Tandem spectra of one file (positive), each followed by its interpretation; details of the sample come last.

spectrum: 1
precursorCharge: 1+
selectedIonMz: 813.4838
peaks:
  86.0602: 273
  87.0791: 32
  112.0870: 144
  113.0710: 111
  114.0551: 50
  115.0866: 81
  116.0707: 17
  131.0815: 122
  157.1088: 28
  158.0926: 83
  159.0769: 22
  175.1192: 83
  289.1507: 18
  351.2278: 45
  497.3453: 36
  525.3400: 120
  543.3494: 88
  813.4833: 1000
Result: Low-mass fragments fit 131.0815 C5H11N2O2+, 116.0707 C5H10NO2+, 115.0866 C5H11N2O+, 114.0551 C5H8NO2+, 113.0710 C5H9N2O+, 86.0602 C4H8NO+. Observed at 2.9 min.

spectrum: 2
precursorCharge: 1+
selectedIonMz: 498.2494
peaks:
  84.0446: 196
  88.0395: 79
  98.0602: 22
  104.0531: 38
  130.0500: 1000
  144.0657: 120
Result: Ranked ion formulas (unconfirmed): C28H36NO7+, score 0.88. Under C28H36NO7+: fragments: 144.0657 C6H10NO3+, 130.0500 C5H8NO3+, 88.0395 C3H6NO2+, 84.0446 C4H6NO+. Observed at 2.9 min.

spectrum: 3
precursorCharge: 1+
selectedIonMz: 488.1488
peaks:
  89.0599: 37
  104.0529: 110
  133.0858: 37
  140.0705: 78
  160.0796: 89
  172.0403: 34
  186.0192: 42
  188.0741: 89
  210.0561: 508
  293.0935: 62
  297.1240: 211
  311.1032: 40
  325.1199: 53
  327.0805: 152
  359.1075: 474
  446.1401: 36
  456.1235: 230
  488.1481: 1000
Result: Neutral losses: CH4O to 456.1235, C5H7NO3 to 359.1075. Low-mass fragments fit 89.0599 C4H9O2+. Ranked ion formulas (unconfirmed): C23H26N3O7S+, score 0.14. Observed at 2.9 min.

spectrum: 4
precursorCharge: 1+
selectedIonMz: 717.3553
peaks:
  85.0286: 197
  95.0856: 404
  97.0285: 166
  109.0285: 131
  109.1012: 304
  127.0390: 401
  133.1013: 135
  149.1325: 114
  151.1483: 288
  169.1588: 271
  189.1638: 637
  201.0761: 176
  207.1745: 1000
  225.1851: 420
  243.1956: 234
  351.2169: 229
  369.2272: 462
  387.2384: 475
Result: Ranked ion formulas (unconfirmed): C31H57O18+, score 0.83. Top candidate: [M+H]+ of C31H56O18. Under C31H57O18+: peaks explained: 387.2384 C20H35O7+, 369.2272 C20H33O6+, 351.2169 C20H31O5+, 243.1956 C14H27O3+, 225.1851 C14H25O2+, 207.1745 C14H23O+, 201.0761 C9H13O5+, 189.1638 C14H21+, 169.1588 C11H21O+, 151.1483 C11H19+, 149.1325 C11H17+, 133.1013 C10H13+, 127.0390 C6H7O3+, 109.1012 C8H13+, 109.0285 C6H5O2+, 97.0285 C5H5O2+, 95.0856 C7H11+, 85.0286 C4H5O2+. Observed at 3.0 min.

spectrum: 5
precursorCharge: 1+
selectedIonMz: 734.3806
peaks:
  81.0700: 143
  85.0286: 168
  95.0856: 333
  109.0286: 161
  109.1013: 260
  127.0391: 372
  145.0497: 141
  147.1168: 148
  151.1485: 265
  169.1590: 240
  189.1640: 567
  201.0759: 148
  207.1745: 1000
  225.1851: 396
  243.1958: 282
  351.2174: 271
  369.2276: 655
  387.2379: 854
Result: Ranked ion formulas (unconfirmed): C31H60NO18+, score 0.60. Top candidate: [M+NH4]+ of C31H56O18. Under C31H60NO18+: fragments: 387.2379 C20H35O7+, 369.2276 C20H33O6+, 351.2174 C20H31O5+, 243.1958 C14H27O3+, 225.1851 C14H25O2+, 207.1745 C14H23O+, 201.0759 C9H13O5+, 189.1640 C14H21+, 169.1590 C11H21O+, 151.1485 C11H19+, 147.1168 C11H15+, 145.0497 C6H9O4+, 127.0391 C6H7O3+, 109.1013 C8H13+, 109.0286 C6H5O2+, 95.0856 C7H11+, 85.0286 C4H5O2+, 81.0700 C6H9+. Observed at 3.0 min.

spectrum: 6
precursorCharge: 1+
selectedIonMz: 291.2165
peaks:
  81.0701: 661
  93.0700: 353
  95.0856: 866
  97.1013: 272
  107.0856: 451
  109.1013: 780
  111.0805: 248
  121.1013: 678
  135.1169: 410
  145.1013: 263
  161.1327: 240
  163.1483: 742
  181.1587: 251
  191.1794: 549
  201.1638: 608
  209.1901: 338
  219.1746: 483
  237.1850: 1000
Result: Neutral losses: 3 H2O to 237.1850. Low-mass fragments fit 97.1013 C7H13+, 81.0701 C6H9+. Observed at 3.0 min.

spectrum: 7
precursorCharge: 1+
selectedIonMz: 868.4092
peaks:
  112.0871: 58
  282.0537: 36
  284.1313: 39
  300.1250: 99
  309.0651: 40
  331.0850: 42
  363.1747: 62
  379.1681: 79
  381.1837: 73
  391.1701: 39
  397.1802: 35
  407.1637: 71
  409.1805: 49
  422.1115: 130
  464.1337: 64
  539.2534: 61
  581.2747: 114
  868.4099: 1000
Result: No annotation. Observed at 3.0 min.

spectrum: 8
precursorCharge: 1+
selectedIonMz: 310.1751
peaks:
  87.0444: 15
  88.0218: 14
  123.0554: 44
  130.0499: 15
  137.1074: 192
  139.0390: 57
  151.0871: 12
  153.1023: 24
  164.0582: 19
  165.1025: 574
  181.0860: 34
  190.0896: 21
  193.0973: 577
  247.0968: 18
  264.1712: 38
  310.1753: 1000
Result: Likely formula C15H23N3O4 ([M+H]+, ion C15H24N3O4+). Confidence 0.84. Observed at 3.0 min.
Peak formulas, by exact mass: 123.0554 = C6H7N2O+ | 137.1074 = C8H13N2+ | 139.0390 = C7H7O3+ | 153.1023 = C8H13N2O+ | 165.1025 = C9H13N2O+ | 181.0860 = C10H13O3+ | 193.0973 = C10H13N2O2+ | 264.1712 = C14H22N3O2+ | 310.1753 = precursor

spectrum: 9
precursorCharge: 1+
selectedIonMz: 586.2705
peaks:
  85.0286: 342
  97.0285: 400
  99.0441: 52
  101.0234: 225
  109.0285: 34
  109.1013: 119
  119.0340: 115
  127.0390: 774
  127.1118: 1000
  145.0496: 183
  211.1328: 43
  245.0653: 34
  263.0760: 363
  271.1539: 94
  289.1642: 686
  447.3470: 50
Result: Best ion formula, uncertain: C24H44NO15+. Confidence 0.84. Observed at 3.0 min.
Structure candidates for C24H40O15 [M+NH4]+, most likely first: CCCCCCCC(=O)OCC1OC(OC2OC(COC(=O)CCC(=O)O)C(O)C(O)C2O)C(O)C(O)C1O, p=14% | something else, p=86%
Peak formulas, by exact mass: 85.0286 = C4H5O2+ | 97.0285 = C5H5O2+ | 99.0441 = C5H7O2+ | 101.0234 = C4H5O3+ | 109.1013 = C8H13+ | 119.0340 = C4H7O4+ | 127.0390 = C6H7O3+ | 127.1118 = C8H15O+ | 145.0496 = C6H9O4+ | 211.1328 = C12H19O3+ | 263.0760 = C10H15O8+ | 271.1539 = C14H23O5+ | 289.1642 = C14H25O6+

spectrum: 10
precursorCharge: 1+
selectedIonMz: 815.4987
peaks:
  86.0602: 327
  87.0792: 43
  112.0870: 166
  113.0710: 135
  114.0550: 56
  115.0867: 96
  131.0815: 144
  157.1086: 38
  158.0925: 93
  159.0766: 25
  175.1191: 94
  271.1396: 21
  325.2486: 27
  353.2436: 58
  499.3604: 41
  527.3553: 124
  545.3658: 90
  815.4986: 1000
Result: Low-mass fragments fit 159.0766 C6H11N2O3+, 131.0815 C5H11N2O2+, 115.0867 C5H11N2O+, 114.0550 C5H8NO2+, 113.0710 C5H9N2O+, 112.0870 C5H10N3+, 86.0602 C4H8NO+. Observed at 3.0 min.

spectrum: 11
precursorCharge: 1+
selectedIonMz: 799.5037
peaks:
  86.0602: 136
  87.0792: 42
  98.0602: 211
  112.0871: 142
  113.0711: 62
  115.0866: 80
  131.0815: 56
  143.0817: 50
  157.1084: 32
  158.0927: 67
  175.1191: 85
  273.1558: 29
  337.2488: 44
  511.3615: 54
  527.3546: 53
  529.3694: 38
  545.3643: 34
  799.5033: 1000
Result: Likely formula C36H66N10O10 ([M+H]+, ion C36H67N10O10+). Confidence 0.83. Observed at 3.0 min.
Structure candidates for C36H66N10O10 [M+H]+, most likely first: CCCCCCCCCCCCC(=O)NC(CCCN(O)C=O)C(=O)NC(CCCNC(=N)N)C(=O)N(O)CCCC1NC(=O)C(CCCN(O)C=O)NC1=O (in silico), p=7% | CC(C)CCCCCCCCCC(=O)NC(CCCN(O)C=O)C(=O)NC(CCCNC(=N)N)C(=O)N(O)CCCC1NC(=O)C(CCCN(O)C=O)NC1=O (in silico), p=5% | CCC(C)CCCCCCCCC(=O)NC(CCCN(O)C=O)C(=O)NC(CCCNC(=N)N)C(=O)N(O)CCCC1NC(=O)C(CCCN(O)C=O)NC1=O (in silico), p=3% | something else, p=85%
Peak formulas, by exact mass: 86.0602 = C4H8NO+ | 98.0602 = C5H8NO+ | 112.0871 = C5H10N3+ | 113.0711 = C5H9N2O+ | 115.0866 = C5H11N2O+ | 131.0815 = C5H11N2O2+ | 143.0817 = C6H11N2O2+ | 157.1084 = C6H13N4O+ | 158.0927 = C6H12N3O2+ | 175.1191 = C6H15N4O2+ | 337.2488 = C19H33N2O3+ | 799.5033 = precursor

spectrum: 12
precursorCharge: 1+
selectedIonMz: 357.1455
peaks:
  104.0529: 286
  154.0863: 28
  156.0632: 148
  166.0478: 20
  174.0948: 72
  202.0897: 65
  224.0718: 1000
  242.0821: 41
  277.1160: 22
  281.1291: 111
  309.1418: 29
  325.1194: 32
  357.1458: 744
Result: Ranked ion formulas (unconfirmed): C14H26N2NaO5S+, score 0.11. Observed at 3.1 min.

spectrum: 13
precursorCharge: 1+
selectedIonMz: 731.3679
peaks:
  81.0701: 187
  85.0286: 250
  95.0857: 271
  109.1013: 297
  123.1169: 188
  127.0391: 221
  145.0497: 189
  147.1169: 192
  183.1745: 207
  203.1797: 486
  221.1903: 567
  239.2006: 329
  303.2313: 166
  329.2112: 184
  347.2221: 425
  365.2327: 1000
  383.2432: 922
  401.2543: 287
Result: Low-mass fragments fit 147.1169 C11H15+, 127.0391 C6H7O3+, 123.1169 C9H15+, 109.1013 C8H13+, 95.0857 C7H11+, 85.0286 C4H5O2+, 81.0701 C6H9+. Ranked ion formulas (unconfirmed): C32H59O18+, score 0.35; C39H55O13+, score 0.14. Observed at 3.1 min.

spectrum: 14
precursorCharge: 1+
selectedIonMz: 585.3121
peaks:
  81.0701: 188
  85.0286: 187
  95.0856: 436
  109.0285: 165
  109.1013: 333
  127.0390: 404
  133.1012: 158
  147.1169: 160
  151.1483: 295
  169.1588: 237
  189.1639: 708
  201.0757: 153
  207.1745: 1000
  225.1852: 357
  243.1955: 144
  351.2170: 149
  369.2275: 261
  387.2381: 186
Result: Low-mass fragments fit 151.1483 C11H19+, 147.1169 C11H15+, 133.1012 C10H13+, 109.1013 C8H13+, 95.0856 C7H11+, 85.0286 C4H5O2+, 81.0701 C6H9+. Ranked ion formulas (unconfirmed): C30H51O7P2+, score 0.28. Observed at 3.1 min.

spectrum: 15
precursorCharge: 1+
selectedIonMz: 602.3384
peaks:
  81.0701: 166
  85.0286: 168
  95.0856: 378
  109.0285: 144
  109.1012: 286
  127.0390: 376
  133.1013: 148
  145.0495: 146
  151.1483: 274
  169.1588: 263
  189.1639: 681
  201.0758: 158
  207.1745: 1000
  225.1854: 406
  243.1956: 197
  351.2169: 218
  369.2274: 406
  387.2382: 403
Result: Low-mass fragments fit 151.1483 C11H19+, 133.1013 C10H13+, 109.1012 C8H13+, 95.0856 C7H11+, 85.0286 C4H5O2+, 81.0701 C6H9+. Ranked ion formulas (unconfirmed): C30H52NO9S+, score 0.10. Observed at 3.1 min.

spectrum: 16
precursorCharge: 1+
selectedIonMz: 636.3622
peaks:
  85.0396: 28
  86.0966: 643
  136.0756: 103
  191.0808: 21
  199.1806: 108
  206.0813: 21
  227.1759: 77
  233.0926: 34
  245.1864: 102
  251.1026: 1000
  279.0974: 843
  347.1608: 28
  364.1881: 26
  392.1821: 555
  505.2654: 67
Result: Tentatively CCC(C)C(NC(=O)C(Cc1ccc(O)cc1)NC(=O)C(N)CC(=O)O)C(=O)NC(C(=O)NC(CC(C)C)C(=O)O)C(C)CC or a related isomer (C31H49N5O9, [M+H]+). Confidence 0.51. Observed at 3.1 min.
Structure candidates for C31H49N5O9 [M+H]+, most likely first: CCC(C)C(NC(=O)C(Cc1ccc(O)cc1)NC(=O)C(N)CC(=O)O)C(=O)NC(C(=O)NC(CC(C)C)C(=O)O)C(C)CC, p=22% | CCC(C)C(NC(=O)C(NC(=O)C(NC(=O)C(CC(=O)O)NC(=O)C(N)Cc1ccc(O)cc1)C(C)CC)C(C)CC)C(=O)O (in silico), p=10% | CCC(C)C(N)C(=O)NC(CC(C)C)C(=O)NC(CC(=O)O)C(=O)NC(Cc1ccc(O)cc1)C(=O)NC(C(=O)O)C(C)CC (in silico), p=3% | something else, p=65%
Peak formulas, by exact mass: 86.0966 = C5H12N+ | 136.0756 = C8H10NO+ | 199.1806 = C11H23N2O+ | 227.1759 = C12H23N2O2+ | 245.1864 = C12H25N2O3+ | 251.1026 = C12H15N2O4+ | 279.0974 = C13H15N2O5+ | 392.1821 = C19H26N3O6+ | 505.2654 = C25H37N4O7+

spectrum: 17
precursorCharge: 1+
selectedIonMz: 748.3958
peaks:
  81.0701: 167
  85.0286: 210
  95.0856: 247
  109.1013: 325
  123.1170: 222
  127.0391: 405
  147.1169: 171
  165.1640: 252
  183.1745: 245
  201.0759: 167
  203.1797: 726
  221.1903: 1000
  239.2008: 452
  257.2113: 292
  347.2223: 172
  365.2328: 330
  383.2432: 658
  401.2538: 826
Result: Ranked ion formulas (unconfirmed): C32H62NO18+, score 0.51. Top candidate: [M+NH4]+ of C32H58O18. Under C32H62NO18+: fragments: 401.2538 C21H37O7+, 383.2432 C21H35O6+, 365.2328 C21H33O5+, 347.2223 C21H31O4+, 257.2113 C15H29O3+, 239.2008 C15H27O2+, 221.1903 C15H25O+, 203.1797 C15H23+, 201.0759 C9H13O5+, 183.1745 C12H23O+, 165.1640 C12H21+, 147.1169 C11H15+, 127.0391 C6H7O3+, 123.1170 C9H15+, 109.1013 C8H13+, 95.0856 C7H11+, 85.0286 C4H5O2+, 81.0701 C6H9+. Observed at 3.2 min.

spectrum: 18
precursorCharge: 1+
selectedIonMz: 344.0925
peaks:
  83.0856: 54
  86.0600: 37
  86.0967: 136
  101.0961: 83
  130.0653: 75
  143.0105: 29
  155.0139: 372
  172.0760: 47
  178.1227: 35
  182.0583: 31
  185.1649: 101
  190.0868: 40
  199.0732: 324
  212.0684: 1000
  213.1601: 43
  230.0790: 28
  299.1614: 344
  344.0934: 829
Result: Low-mass fragments fit 130.0653 C9H8N+, 86.0967 C5H12N+, 83.0856 C6H11+. Observed at 3.2 min.

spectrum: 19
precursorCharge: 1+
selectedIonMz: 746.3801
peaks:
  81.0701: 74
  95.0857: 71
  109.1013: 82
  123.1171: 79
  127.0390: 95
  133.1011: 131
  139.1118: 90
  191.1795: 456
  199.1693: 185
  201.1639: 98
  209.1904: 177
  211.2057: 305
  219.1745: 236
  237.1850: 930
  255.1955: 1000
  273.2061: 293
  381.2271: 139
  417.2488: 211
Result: Best ion formula, uncertain: C32H60NO18+. Class: Prenol lipids. Confidence 0.62. Observed at 3.2 min.
Peak formulas, by exact mass: 81.0701 = C6H9+ | 95.0857 = C7H11+ | 109.1013 = C8H13+ | 123.1171 = C9H15+ | 127.0390 = C6H7O3+ | 133.1011 = C10H13+ | 139.1118 = C9H15O+ | 191.1795 = C14H23+ | 199.1693 = C12H23O2+ | 201.1639 = C15H21+ | 209.1904 = C14H25O+ | 211.2057 = C14H27O+ | 219.1745 = C15H23O+ | 237.1850 = C15H25O2+ | 255.1955 = C15H27O3+ | 273.2061 = C15H29O4+ | 381.2271 = C21H33O6+ | 417.2488 = C21H37O8+

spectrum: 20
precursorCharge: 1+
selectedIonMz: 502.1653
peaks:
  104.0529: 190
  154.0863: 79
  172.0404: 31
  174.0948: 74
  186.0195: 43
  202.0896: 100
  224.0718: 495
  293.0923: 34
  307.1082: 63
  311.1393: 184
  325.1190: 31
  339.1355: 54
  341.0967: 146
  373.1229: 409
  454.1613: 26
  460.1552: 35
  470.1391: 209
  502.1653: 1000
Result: Neutral losses: CH4O to 470.1391, C5H7NO3 to 373.1229. Observed at 3.2 min.

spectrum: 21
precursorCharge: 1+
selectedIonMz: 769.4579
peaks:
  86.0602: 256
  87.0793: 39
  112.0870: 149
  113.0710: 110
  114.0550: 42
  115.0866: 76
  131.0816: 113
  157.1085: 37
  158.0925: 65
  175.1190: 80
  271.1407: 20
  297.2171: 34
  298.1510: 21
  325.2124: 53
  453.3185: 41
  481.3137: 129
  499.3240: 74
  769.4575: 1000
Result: Low-mass fragments fit 131.0816 C5H11N2O2+, 115.0866 C5H11N2O+, 114.0550 C5H8NO2+, 113.0710 C5H9N2O+, 112.0870 C5H10N3+, 86.0602 C4H8NO+. Observed at 3.3 min.

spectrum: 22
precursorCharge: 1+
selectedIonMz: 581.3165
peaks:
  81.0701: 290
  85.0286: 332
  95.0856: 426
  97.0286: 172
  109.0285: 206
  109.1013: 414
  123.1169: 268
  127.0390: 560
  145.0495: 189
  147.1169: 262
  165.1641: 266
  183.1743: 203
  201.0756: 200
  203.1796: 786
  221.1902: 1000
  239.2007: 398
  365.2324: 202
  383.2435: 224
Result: Likely formula C27H48O13 ([M+H]+, ion C27H49O13+). Confidence 0.80. Observed at 3.4 min.
Peak formulas, by exact mass: 81.0701 = C6H9+ | 85.0286 = C4H5O2+ | 95.0856 = C7H11+ | 97.0286 = C5H5O2+ | 109.0285 = C6H5O2+ | 109.1013 = C8H13+ | 123.1169 = C9H15+ | 127.0390 = C6H7O3+ | 145.0495 = C6H9O4+ | 147.1169 = C11H15+ | 165.1641 = C12H21+ | 183.1743 = C12H23O+ | 201.0756 = C9H13O5+ | 203.1796 = C15H23+ | 221.1902 = C15H25O+ | 239.2007 = C15H27O2+ | 383.2435 = C21H35O6+

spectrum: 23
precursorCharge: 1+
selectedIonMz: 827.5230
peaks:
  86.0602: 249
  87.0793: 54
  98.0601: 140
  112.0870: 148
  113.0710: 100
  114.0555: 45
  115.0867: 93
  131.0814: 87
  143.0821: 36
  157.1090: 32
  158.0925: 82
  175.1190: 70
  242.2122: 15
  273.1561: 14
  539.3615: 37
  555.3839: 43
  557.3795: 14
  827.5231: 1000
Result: Low-mass fragments fit 131.0814 C5H11N2O2+, 115.0867 C5H11N2O+, 114.0555 C5H8NO2+, 113.0710 C5H9N2O+, 86.0602 C4H8NO+. Observed at 3.4 min.

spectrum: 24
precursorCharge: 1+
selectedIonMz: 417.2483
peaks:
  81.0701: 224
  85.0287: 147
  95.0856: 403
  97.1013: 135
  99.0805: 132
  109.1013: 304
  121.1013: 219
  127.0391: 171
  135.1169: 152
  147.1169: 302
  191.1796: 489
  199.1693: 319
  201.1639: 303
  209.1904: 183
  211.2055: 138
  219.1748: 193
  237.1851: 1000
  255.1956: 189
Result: Best ion formula, uncertain: C21H37O8+. Confidence 0.83. Observed at 3.4 min.
Peak formulas, by exact mass: 81.0701 = C6H9+ | 85.0287 = C4H5O2+ | 95.0856 = C7H11+ | 97.1013 = C7H13+ | 99.0805 = C6H11O+ | 109.1013 = C8H13+ | 121.1013 = C9H13+ | 127.0391 = C6H7O3+ | 135.1169 = C10H15+ | 147.1169 = C11H15+ | 191.1796 = C14H23+ | 199.1693 = C12H23O2+ | 201.1639 = C15H21+ | 209.1904 = C14H25O+ | 211.2055 = C14H27O+ | 219.1748 = C15H23O+ | 237.1851 = C15H25O2+ | 255.1956 = C15H27O3+

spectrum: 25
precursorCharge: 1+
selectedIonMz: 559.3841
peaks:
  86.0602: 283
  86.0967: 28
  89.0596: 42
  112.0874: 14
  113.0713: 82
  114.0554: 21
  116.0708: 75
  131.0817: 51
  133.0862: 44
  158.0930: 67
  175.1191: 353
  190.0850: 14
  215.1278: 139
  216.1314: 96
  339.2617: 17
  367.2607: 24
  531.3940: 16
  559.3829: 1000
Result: Low-mass fragments fit 133.0862 C6H13O3+, 131.0817 C5H11N2O2+, 116.0708 C5H10NO2+, 114.0554 C5H8NO2+, 113.0713 C5H9N2O+, 89.0596 C4H9O2+, 86.0967 C5H12N+, 86.0602 C4H8NO+. Observed at 3.4 min.

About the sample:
Organism or sample type: Amycolatopsis
Acquired on: Q-Exactive
Preparation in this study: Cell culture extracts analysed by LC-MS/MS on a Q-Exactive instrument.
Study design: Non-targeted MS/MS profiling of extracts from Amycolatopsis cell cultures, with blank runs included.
Method: Q-Exactive LC-MS/MS
Material: cell culture extract
Project: Amycolatopsis Extracts
MassIVE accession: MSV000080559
